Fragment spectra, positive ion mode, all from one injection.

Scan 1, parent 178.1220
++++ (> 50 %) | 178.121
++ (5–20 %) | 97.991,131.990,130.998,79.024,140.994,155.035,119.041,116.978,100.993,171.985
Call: Best ion formula, uncertain: C11H16NO+. This scan alone may not settle the call. It comes off at 3.9 min.

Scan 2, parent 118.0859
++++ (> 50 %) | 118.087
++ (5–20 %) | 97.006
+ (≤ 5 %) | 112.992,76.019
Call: Ion formula C5H12NO2+; adduct and structure open. This scan alone may not settle the call. It comes off at 4.1 min.

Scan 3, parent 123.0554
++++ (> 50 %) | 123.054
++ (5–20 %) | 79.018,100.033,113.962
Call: Ion C6H7N2O+, likely [M+H]+ of C6H6N2O; structure open. It comes off at 3.9 min.

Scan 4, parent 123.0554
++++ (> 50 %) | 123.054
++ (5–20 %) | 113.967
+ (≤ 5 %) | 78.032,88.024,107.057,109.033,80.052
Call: Best ion formula, uncertain: C6H7N2O+. It comes off at 4.2 min.

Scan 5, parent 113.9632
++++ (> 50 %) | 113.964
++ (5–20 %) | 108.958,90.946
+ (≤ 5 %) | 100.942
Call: Probably not a sample metabolite as such: iron adduct ion, FeC2H4NO+. (p = 0.96). It comes off at 4.0 min.

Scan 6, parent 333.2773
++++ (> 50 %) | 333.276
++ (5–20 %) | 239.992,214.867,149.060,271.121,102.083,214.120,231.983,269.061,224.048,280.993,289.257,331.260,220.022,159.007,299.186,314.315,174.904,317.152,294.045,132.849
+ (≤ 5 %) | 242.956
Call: Best ion formula, uncertain: C20H38NaO2+. This ion alone may not settle the call. It comes off at 3.7 min.

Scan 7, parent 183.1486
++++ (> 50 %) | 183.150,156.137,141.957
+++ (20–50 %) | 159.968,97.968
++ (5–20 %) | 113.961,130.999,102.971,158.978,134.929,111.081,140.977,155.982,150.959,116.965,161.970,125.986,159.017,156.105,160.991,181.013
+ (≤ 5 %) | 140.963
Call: Mass differences fit HCN to 156.137. Ion formula C10H19N2O+; adduct and structure open. This scan alone may not settle the call. Some main peaks are unassigned, so the spectrum may be mixed. It comes off at 3.5 min.

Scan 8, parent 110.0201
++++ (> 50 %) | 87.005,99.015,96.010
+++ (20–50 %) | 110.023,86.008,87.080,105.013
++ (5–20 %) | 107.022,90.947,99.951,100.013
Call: Probably not a sample metabolite as such: magnesium adduct ion, MgC2H7O2Na+. This scan alone may not settle the call. (p = 0.80). It comes off at 3.6 min.

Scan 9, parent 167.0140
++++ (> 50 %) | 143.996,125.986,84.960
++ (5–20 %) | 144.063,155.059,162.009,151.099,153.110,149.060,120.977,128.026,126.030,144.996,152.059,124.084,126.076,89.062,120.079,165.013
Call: Probably not a sample metabolite as such: manganese adduct ion, MnC6H10NO+. (p = 0.63). It comes off at 4.1 min.

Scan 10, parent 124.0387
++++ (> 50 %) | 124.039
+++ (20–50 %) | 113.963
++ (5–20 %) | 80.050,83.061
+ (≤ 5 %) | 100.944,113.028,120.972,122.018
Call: Ion formula C6H6NO2+; adduct and structure open. This scan alone may not settle the call. It comes off at 3.8 min.

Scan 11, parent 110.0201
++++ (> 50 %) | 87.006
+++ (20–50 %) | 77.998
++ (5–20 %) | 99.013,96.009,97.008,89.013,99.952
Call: Probably not a sample metabolite as such: magnesium adduct ion, MgC2H7O2Na+. (p = 0.81). It comes off at 4.3 min.

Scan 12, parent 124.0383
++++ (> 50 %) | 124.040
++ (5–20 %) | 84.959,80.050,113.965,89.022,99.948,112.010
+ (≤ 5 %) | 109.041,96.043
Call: Mass differences fit CO to 96.043. Best ion formula, uncertain: C6H6NO2+. This scan alone may not settle the call. It comes off at 4.5 min.

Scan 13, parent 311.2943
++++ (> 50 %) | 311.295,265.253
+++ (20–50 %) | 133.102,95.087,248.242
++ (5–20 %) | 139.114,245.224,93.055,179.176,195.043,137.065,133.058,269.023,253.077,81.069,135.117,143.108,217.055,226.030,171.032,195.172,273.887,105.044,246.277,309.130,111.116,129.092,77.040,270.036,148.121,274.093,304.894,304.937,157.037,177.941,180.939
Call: Mass differences fit C2H6O to 265.253. Main product ions: 265.253 C18H33O+, 133.102 C10H13+. Best ion formula, uncertain: C20H39O2+. It comes off at 4.3 min.

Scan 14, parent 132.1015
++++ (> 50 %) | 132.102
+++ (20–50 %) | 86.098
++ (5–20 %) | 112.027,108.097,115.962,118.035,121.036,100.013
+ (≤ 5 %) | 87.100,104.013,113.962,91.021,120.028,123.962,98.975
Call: Ion C6H14NO2+, likely [M+H]+ of C6H13NO2; structure open. It comes off at 4.4 min.

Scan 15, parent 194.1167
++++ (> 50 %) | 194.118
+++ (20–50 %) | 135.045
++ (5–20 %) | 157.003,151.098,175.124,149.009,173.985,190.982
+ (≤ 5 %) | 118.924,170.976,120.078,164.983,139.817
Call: Best ion formula, uncertain: C11H16NO2+. This scan alone may not settle the call. It comes off at 3.9 min.

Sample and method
Instrument: maXis
Run type: blank
Dataset: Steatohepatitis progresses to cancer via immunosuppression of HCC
